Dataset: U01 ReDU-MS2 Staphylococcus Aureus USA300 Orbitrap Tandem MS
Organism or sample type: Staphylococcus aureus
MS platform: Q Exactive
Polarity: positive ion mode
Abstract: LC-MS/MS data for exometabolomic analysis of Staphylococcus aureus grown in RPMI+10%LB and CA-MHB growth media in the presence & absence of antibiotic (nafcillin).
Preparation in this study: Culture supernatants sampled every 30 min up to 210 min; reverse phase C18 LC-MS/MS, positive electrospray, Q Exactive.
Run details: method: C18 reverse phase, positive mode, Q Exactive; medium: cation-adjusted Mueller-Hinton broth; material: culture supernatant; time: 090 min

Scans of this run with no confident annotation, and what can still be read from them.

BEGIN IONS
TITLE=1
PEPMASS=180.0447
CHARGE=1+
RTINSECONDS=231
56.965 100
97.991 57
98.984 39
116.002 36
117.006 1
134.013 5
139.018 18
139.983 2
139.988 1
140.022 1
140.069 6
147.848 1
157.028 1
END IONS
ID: Probably not a sample metabolite as such: calcium adduct ion, CaC6H10N3O+.

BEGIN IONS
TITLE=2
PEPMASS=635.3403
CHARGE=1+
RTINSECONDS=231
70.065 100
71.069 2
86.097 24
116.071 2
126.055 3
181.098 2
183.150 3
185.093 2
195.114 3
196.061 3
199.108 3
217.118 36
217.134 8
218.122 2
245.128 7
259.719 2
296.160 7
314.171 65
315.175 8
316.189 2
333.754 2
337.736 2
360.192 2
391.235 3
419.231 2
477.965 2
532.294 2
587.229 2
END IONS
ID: Ion C30H47N6O9+, likely [M+H]+ of C30H46N6O9; structure open.
Candidates for C30H46N6O9 [M+H]+, with the chance of each: CC(C)CC(NC(=O)C1CCCN1C(=O)C1CCC(=O)N1)C(=O)N1CCCC1C(=O)N1CCCC1C(=O)NC(C(=O)O)C(C)O (in silico) (0.12); not listed (0.88)
Assigned peaks: 70.065: C4H8N+; 86.097: C5H12N+; 217.118: C9H17N2O4+; 217.134: C13H17N2O+; 245.128: C14H17N2O2+; 296.160: C14H22N3O4+; 314.171: C14H24N3O5+

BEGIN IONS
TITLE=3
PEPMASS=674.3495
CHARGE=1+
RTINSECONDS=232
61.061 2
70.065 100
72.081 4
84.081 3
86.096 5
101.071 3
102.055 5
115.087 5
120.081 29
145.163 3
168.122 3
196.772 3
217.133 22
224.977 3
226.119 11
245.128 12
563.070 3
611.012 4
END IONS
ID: [M+H]+ of C32H47N7O9; a weak lead is CC(C)C(NC(=O)C(CO)NC(=O)C(CCC(N)=O)NC(=O)C1CCCN1C(=O)C1CCCN1C(=O)C(N)Cc1ccccc1)C(=O)O or something close to it. Class: Polypeptides.
Candidates for C32H47N7O9 [M+H]+, with the chance of each: CC(C)C(NC(=O)C(CO)NC(=O)C(CCC(N)=O)NC(=O)C1CCCN1C(=O)C1CCCN1C(=O)C(N)Cc1ccccc1)C(=O)O (0.68); not listed (0.32)
Assigned peaks: 70.065: C4H8N+; 86.096: C5H12N+; 102.055: C4H8NO2+; 115.087: C5H11N2O+; 120.081: C8H10N+; 217.133: C13H17N2O+; 226.119: C10H16N3O3+; 245.128: C14H17N2O2+

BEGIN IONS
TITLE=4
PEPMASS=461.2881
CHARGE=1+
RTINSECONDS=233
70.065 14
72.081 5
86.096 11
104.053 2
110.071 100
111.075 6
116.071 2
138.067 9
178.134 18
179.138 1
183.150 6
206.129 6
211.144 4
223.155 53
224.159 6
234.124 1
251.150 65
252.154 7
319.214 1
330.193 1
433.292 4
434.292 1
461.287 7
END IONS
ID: Small ions: 138.067 C6H8N3O+, 110.071 C5H8N3+, 86.096 C5H12N+, 72.081 C4H10N+, 70.065 C4H8N+. Often a marker: 110.071 (histidine immonium); isomers are possible.

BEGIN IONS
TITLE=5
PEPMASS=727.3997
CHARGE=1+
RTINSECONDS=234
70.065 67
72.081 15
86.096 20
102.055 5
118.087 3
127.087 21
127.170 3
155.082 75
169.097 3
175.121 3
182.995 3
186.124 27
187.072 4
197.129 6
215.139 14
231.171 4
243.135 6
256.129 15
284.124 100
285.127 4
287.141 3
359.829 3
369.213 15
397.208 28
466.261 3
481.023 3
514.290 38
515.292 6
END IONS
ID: Best ion formula, uncertain: C32H55N8O11+.
Assigned peaks: 70.065: C4H8N+; 72.081: C4H10N+; 86.096: C5H12N+; 102.055: C4H8NO2+; 127.087: C6H11N2O+; 155.082: C7H11N2O2+; 186.124: C8H16N3O2+; 187.072: C7H11N2O4+; 197.129: C10H17N2O2+; 215.139: C10H19N2O3+; 243.135: C11H19N2O4+; 256.129: C11H18N3O4+; 284.124: C12H18N3O5+

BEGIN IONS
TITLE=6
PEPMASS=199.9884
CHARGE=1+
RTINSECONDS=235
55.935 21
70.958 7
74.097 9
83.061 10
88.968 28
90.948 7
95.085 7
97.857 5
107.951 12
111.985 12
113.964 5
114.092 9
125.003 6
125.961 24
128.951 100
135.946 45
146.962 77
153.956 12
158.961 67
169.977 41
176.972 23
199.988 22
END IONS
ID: Reads as inorganic or metal-containing ion.

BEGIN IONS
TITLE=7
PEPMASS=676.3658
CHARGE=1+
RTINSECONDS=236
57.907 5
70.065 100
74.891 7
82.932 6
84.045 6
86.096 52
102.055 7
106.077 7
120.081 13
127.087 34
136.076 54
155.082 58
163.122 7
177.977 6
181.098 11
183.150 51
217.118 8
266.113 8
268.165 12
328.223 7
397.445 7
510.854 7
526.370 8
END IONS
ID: Best ion formula, uncertain: C32H50N7O9+.
Assigned peaks: 70.065: C4H8N+; 84.045: C4H6NO+; 86.096: C5H12N+; 102.055: C4H8NO2+; 120.081: C8H10N+; 127.087: C6H11N2O+; 136.076: C8H10NO+; 155.082: C7H11N2O2+; 181.098: C9H13N2O2+; 183.150: C10H19N2O+; 266.113: C12H16N3O4+; 268.165: C13H22N3O3+; 328.223: C16H30N3O4+

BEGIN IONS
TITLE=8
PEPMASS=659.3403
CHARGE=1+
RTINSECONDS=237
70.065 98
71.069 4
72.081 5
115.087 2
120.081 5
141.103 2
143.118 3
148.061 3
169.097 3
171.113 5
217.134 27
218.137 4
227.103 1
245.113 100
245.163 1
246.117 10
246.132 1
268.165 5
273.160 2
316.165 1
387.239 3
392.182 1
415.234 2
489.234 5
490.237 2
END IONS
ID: Likely CC(NC(=O)C(N)C(C)C)C(=O)N1CCCC1C(=O)NC(Cc1ccccc1)C(=O)N1CCCC1C(=O)NC(CCC(=O)O)C(=O)O or a close isomer (C32H46N6O9, [M+H]+). Class: Carboxylic acids and derivatives.
Candidates for C32H46N6O9 [M+H]+, with the chance of each: CC(NC(=O)C(N)C(C)C)C(=O)N1CCCC1C(=O)NC(Cc1ccccc1)C(=O)N1CCCC1C(=O)NC(CCC(=O)O)C(=O)O (0.74); not listed (0.26)
Assigned peaks: 70.065: C4H8N+; 72.081: C4H10N+; 120.081: C8H10N+; 171.113: C8H15N2O2+; 217.134: C13H17N2O+; 245.113: C10H17N2O5+; 268.165: C13H22N3O3+; 489.234: C24H33N4O7+

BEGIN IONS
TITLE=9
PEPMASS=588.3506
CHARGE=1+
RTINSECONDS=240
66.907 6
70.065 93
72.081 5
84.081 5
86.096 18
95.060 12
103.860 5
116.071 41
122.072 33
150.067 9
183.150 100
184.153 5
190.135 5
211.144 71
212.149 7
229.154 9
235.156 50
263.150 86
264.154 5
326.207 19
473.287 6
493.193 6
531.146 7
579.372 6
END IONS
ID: Best ion formula, uncertain: C29H46N7O6+. A better scan would help confirm this.
Assigned peaks: 70.065: C4H8N+; 72.081: C4H10N+; 84.081: C5H10N+; 86.096: C5H12N+; 95.060: C5H7N2+; 116.071: C5H10NO2+; 122.072: C6H8N3+; 150.067: C7H8N3O+; 183.150: C10H19N2O+; 190.135: C11H16N3+; 211.144: C11H19N2O2+; 235.156: C12H19N4O+; 326.207: C16H28N3O4+; 473.287: C24H37N6O4+

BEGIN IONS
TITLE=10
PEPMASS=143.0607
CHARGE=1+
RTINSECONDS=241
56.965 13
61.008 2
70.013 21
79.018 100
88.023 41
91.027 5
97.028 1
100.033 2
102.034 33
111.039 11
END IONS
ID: Small ions: 102.034 C7H4N+.

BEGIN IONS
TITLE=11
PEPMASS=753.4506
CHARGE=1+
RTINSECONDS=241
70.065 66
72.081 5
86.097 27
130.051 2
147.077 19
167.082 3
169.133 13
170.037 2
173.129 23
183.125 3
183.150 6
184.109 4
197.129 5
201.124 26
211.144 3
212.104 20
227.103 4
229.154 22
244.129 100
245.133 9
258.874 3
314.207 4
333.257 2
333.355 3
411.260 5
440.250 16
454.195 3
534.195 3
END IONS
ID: Ion C35H61N8O10+, likely [M+H]+ of C35H60N8O10; structure open. Class: Polypeptides.
Assigned peaks: 70.065: C4H8N+; 72.081: C4H10N+; 86.097: C5H12N+; 147.077: C5H11N2O3+; 169.133: C9H17N2O+; 173.129: C8H17N2O2+; 183.150: C10H19N2O+; 197.129: C10H17N2O2+; 201.124: C9H17N2O3+; 212.104: C9H14N3O3+; 227.103: C10H15N2O4+; 229.154: C11H21N2O3+; 244.129: C10H18N3O4+

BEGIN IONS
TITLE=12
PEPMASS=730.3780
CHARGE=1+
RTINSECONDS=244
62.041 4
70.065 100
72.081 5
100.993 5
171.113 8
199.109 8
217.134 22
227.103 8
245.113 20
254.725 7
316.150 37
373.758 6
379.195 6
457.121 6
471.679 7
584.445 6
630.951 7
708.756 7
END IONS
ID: Ion C35H52N7O10+, likely [M+H]+ of C35H51N7O10; structure open. Class: Carboxylic acids and derivatives.
Candidates for C35H51N7O10 [M+H]+, with the chance of each: CC(C)CC(NC(=O)CN)C(=O)NC(C)C(=O)N1CCCC1C(=O)NC(Cc1ccccc1)C(=O)N1CCCC1C(=O)NC(CCC(=O)O)C(=O)O (in silico) (0.15); not listed (0.85)
Assigned peaks: 70.065: C4H8N+; 72.081: C4H10N+; 171.113: C8H15N2O2+; 217.134: C13H17N2O+; 227.103: C10H15N2O4+; 245.113: C10H17N2O5+; 316.150: C13H22N3O6+; 379.195: C13H27N6O7+

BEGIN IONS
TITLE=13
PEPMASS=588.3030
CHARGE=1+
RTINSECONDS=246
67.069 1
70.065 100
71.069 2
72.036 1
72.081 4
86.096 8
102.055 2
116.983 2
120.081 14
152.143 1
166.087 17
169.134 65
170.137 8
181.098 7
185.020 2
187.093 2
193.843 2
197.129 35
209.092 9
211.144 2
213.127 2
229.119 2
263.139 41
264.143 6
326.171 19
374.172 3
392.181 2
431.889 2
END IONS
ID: [M+H]+ of C29H41N5O8; a weak lead is CC(C)C(NC(=O)C1CCCN1)C(=O)NC(CCC(=O)O)C(=O)N1CCCC1C(=O)NC(Cc1ccccc1)C(=O)O or something close to it.
Candidates for C29H41N5O8 [M+H]+, with the chance of each: CC(C)C(NC(=O)C1CCCN1)C(=O)NC(CCC(=O)O)C(=O)N1CCCC1C(=O)NC(Cc1ccccc1)C(=O)O (0.39); CC(C)C(N)C(=O)N1CCCC1C(=O)NC(CCC(=O)O)C(=O)N1CCCC1C(=O)NC(Cc1ccccc1)C(=O)O (in silico) (0.06); not listed (0.55)
Assigned peaks: 70.065: C4H8N+; 86.096: C5H12N+; 120.081: C8H10N+; 166.087: C9H12NO2+; 169.134: C9H17N2O+; 181.098: C9H13N2O2+; 197.129: C10H17N2O2+; 209.092: C10H13N2O3+; 263.139: C14H19N2O3+; 326.171: C15H24N3O5+

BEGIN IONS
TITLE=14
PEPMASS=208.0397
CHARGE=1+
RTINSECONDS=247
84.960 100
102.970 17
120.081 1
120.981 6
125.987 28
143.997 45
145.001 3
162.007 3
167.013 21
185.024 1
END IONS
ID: Probably not a sample metabolite as such: calcium adduct ion, CaC7H10N3O2+.

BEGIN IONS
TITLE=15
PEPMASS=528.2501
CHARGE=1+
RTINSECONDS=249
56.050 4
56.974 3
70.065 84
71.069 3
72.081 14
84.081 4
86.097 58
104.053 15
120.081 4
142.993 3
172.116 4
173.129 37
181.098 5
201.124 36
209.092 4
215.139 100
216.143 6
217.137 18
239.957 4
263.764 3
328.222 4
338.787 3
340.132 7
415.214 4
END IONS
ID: Small ions: 173.129 C8H17N2O2+, 86.097 C5H12N+, 72.081 C4H10N+, 70.065 C4H8N+. Often a marker: 86.097 (leucine or isoleucine immonium), 70.065 (proline immonium); isomers are possible.
